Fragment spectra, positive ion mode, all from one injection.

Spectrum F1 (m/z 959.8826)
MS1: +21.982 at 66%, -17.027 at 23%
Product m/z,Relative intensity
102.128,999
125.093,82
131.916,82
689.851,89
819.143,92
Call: Best ion formula, uncertain: C61H116NO6+. What was isolated is the M+1 isotope of that ion. Confidence 0.76. Retention time: 1099 s. Collision energy 23.

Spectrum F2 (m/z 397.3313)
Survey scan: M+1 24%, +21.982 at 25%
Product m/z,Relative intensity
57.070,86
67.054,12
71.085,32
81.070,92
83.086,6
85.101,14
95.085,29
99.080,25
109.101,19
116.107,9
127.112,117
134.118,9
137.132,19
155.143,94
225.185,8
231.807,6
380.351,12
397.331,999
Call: The ion is C24H45O4+. Likely class: Fatty Acyls. Confidence 0.99. Retention time: 1220 s. Collision energy 23.
Fragment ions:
397.331 = C24H45O4+ (precursor)
225.185 = C14H25O2+
155.143 = C10H19O+
137.132 = C10H17+
127.112 = C8H15O+
109.101 = C8H13+
99.080 = C6H11O+
95.085 = C7H11+
85.101 = C6H13+
83.086 = C6H11+
81.070 = C6H9+
71.085 = C5H11+
67.054 = C5H7+
57.070 = C4H9+
Possible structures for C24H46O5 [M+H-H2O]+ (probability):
[2-(hydroxymethyl)-2-(octanoyloxymethyl)butyl] decanoate, CCCCCCCCCC(=O)OCC(CC)(CO)COC(=O)CCCCCCC (0.18)
something else (0.82)

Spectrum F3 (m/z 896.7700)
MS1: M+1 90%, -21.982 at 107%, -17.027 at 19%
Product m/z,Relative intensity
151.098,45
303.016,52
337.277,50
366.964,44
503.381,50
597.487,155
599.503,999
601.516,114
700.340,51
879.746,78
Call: Best ion formula, uncertain: C57H102NO6+. Retention time: 1276 s. Collision energy 23.
Fragment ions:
879.746 = C57H99O6+ loss of NH3
599.503 = C39H67O4+
597.487 = C39H65O4+

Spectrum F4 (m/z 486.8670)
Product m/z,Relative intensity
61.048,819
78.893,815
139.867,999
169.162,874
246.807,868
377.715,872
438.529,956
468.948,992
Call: Likely inorganic or metal-containing ion. Confidence 0.65. Retention time: 1387 s. Collision energy 23.

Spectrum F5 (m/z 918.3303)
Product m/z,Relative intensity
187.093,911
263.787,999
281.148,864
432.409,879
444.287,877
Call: Best ion formula, uncertain: C49H53NNaO15+. Retention time: 1455 s. Collision energy 23.

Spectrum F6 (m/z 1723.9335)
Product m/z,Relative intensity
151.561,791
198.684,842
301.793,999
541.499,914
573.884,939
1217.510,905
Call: Best ion formula, uncertain: C85H136N13O18S3+. What was isolated is the M+1 isotope of that ion. Retention time: 1456 s. Collision energy 23.

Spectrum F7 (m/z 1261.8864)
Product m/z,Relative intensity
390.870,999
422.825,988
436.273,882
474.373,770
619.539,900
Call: Best ion formula, uncertain: C64H117N12O13+. Some main peaks are unassigned, so the spectrum may be mixed. Retention time: 1491 s. Collision energy 23.

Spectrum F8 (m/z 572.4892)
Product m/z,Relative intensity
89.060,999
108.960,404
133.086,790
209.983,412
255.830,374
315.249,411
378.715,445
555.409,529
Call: The ion is C33H66NO6+. A better scan would help confirm this. Some main peaks are unassigned, so the spectrum may be mixed. The spectrum may be mixed. Retention time: 1665 s. Collision energy 23.

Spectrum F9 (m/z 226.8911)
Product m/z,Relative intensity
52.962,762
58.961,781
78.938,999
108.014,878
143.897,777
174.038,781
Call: Likely inorganic or metal-containing ion. Confidence 0.65. The spectrum may be mixed. Retention time: 1697 s. Collision energy 23.

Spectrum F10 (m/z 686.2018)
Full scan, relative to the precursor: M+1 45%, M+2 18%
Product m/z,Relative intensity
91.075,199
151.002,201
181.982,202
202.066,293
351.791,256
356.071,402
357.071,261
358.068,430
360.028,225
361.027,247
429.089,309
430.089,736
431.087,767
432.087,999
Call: No confident formula. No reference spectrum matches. Retention time: 1732 s. Collision energy 23.

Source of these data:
Species: Homo sapiens
Instrument: Thermo Orbitrap Exploris 240
Strain: HFF-hTERT fibroblasts
Time: 48 hours post infection
Treatment: mock infection
Material: cultured fibroblast cells
Sample: chromatography: Reversed phase; Phenomenex Kinetex C18 (100 x 2.1mm,2.6um); sample source: Primary human fibroblast cells (HFF)
Data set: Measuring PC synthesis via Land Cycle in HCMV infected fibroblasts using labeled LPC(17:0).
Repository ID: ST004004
